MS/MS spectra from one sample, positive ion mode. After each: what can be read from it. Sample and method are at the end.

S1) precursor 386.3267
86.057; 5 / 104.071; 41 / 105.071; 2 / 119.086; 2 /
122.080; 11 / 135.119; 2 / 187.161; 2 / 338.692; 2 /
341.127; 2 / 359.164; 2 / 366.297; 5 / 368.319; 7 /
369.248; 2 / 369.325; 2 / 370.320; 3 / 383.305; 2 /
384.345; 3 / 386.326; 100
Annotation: The ion is C22H44NO4+. This scan alone may not settle the call. It comes off at 5.0 min.
Fragment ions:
386.326 C22H44NO4+ (precursor)
122.080 C4H12NO3+
119.086 C9H11+
104.071 C4H10NO2+

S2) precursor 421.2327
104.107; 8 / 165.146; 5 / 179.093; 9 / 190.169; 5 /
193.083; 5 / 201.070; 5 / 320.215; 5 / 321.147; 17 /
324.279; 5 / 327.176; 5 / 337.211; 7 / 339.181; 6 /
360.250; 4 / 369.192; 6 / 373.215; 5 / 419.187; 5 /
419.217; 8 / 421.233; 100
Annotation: Best ion formula, uncertain: C18H39NaO7P+. This scan alone may not settle the call. It comes off at 5.0 min.

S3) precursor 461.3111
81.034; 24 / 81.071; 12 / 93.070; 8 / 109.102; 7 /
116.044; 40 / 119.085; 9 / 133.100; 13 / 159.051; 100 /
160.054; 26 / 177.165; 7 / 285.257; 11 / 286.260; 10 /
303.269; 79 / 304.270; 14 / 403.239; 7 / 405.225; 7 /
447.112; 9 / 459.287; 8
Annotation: Best ion formula, uncertain: C24H45O8+. It comes off at 5.2 min.

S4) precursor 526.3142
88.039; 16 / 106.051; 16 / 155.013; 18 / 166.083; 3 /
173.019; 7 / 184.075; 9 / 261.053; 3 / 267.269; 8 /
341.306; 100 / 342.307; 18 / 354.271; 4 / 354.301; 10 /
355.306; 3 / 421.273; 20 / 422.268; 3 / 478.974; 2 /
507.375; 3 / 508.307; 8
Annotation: Likely the lipid LPS 18:0 (C24H48NO9P, [M+H]+). It comes off at 5.3 min.
Fragment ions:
354.301 C21H40NO3+ loss of C3H9O6P
341.306 C21H41O3+ loss of C3H8NO6P
184.075 C12H10NO+
88.039 C3H6NO2+

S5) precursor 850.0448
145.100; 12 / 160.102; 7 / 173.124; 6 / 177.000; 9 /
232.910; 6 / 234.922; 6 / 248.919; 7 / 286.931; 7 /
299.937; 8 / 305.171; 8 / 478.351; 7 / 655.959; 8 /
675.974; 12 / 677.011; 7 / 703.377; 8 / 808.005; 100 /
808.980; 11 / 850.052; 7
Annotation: By mass alone: 145.100 C11H13+. Formula: undetermined. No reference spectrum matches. It comes off at 5.4 min.

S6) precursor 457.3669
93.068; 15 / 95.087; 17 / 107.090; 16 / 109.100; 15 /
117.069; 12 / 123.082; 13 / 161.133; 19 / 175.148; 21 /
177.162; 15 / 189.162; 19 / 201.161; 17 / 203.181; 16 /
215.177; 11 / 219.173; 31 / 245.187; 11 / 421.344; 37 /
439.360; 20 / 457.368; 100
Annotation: The ion is C30H49O3+. It comes off at 5.4 min.

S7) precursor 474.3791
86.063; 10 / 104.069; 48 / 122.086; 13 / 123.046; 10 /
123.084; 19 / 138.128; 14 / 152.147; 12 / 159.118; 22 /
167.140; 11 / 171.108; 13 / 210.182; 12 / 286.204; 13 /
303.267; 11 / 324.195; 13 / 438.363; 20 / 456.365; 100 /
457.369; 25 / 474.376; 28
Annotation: Best ion formula, uncertain: C26H52NO6+. It comes off at 5.4 min.

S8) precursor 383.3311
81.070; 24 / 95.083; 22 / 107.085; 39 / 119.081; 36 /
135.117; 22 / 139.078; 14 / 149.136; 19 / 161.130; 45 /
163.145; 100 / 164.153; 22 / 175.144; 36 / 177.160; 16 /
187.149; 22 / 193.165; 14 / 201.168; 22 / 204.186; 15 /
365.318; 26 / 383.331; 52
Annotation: The ion is C27H43O+. Some main peaks are unassigned, so the spectrum may be mixed. It comes off at 5.6 min.
